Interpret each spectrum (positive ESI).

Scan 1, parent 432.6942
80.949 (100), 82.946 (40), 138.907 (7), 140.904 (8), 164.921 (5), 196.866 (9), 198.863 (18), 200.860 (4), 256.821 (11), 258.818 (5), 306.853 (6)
Likely inorganic or metal-containing ion. Retention 62 s.

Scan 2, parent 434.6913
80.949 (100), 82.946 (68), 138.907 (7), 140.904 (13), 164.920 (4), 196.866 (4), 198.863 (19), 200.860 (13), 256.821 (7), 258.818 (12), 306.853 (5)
Likely inorganic or metal-containing ion. Retention 62 s.

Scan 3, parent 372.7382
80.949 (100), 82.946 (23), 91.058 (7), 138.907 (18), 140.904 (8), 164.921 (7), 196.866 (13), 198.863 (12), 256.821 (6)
Likely inorganic or metal-containing ion. Retention 63 s.

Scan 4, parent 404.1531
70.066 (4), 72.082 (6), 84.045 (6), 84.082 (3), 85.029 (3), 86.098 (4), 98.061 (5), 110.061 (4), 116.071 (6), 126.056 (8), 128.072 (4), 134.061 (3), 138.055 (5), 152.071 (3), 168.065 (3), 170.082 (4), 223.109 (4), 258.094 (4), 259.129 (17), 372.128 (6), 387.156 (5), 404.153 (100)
Best ion formula, uncertain: C15H27NNaO10+. Another ion of the same compound would help confirm this. Retention 69 s.
Peak assignments: 70.066: C4H8N+ | 72.082: C4H10N+ | 84.045: C4H6NO+ | 84.082: C5H10N+ | 85.029: C4H5O2+ | 86.098: C5H12N+ | 98.061: C5H8NO+ | 110.061: C6H8NO+ | 116.071: C5H10NO2+ | 126.056: C6H8NO2+ | 128.072: C6H10NO2+ | 134.061: C8H8NO+ | 138.055: C7H8NO2+ | 152.071: C8H10NO2+ | 170.082: C8H12NO3+ | 372.128: C14H23NNaO9+ | 404.153: precursor

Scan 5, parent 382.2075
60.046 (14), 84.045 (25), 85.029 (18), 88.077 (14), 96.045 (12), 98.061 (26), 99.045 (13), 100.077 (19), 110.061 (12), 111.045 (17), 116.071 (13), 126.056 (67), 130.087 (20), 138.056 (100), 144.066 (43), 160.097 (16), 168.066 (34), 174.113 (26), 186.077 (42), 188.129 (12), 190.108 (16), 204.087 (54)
Likely formula C16H31NO9 ([M+H]+, ion C16H32NO9+). Retention 69 s.
Peak assignments: 60.046: C2H6NO+ | 84.045: C4H6NO+ | 85.029: C4H5O2+ | 88.077: C4H10NO+ | 96.045: C5H6NO+ | 98.061: C5H8NO+ | 99.045: C5H7O2+ | 100.077: C5H10NO+ | 110.061: C6H8NO+ | 111.045: C6H7O2+ | 116.071: C5H10NO2+ | 126.056: C6H8NO2+ | 130.087: C6H12NO2+ | 138.056: C7H8NO2+ | 144.066: C6H10NO3+ | 160.097: C7H14NO3+ | 168.066: C8H10NO3+ | 174.113: C8H16NO3+ | 186.077: C8H12NO4+ | 188.129: C9H18NO3+ | 190.108: C8H16NO4+ | 204.087: C8H14NO5+

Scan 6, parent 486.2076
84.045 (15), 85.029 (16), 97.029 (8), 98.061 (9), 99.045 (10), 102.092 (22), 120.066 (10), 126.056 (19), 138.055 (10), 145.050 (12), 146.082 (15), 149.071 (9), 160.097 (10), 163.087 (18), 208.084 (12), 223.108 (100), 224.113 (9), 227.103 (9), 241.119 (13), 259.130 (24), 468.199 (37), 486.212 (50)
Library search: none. Formula: undetermined. Precursor loses H2O to 468.199. Low-mass fragments fit 163.087 C9H11N2O+, 145.050 C6H9O4+, 126.056 C6H8NO2+, 120.066 C4H10NO3+, 102.092 C5H12NO+, 99.045 C5H7O2+, 98.061 C5H8NO+, 97.029 C5H5O2+, 85.029 C4H5O2+, 84.045 C4H6NO+. Retention 70 s.

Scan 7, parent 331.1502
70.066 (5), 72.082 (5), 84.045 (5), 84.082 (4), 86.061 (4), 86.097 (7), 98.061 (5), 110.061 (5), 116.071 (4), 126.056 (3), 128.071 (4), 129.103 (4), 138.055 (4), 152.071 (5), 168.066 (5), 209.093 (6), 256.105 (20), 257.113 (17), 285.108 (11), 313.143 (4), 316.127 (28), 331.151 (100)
Likely formula C14H22N2O7 ([M+H]+, ion C14H23N2O7+). Retention 71 s.
Peak assignments: 70.066: C4H8N+ | 72.082: C4H10N+ | 84.045: C4H6NO+ | 84.082: C5H10N+ | 86.061: C4H8NO+ | 86.097: C5H12N+ | 98.061: C5H8NO+ | 110.061: C6H8NO+ | 116.071: C5H10NO2+ | 126.056: C6H8NO2+ | 128.071: C6H10NO2+ | 129.103: C6H13N2O+ | 138.055: C7H8NO2+ | 152.071: C8H10NO2+ | 168.066: C8H10NO3+ | 209.093: C10H13N2O3+ | 331.151: precursor

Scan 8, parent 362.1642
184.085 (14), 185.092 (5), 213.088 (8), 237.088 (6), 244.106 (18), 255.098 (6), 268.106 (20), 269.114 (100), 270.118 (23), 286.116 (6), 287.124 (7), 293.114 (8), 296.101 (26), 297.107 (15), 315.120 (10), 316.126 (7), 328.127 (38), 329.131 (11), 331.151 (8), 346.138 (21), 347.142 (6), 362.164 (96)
Likely formula C15H24N2O8 ([M+H]+, ion C15H25N2O8+). What was isolated is the M+1 isotope of that ion. Retention 77 s.

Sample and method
Listed for the study as a whole: Synechococcus, environmental samples
Instrument: Q Exactive
Sample: method: Pos mode, MS2
Title: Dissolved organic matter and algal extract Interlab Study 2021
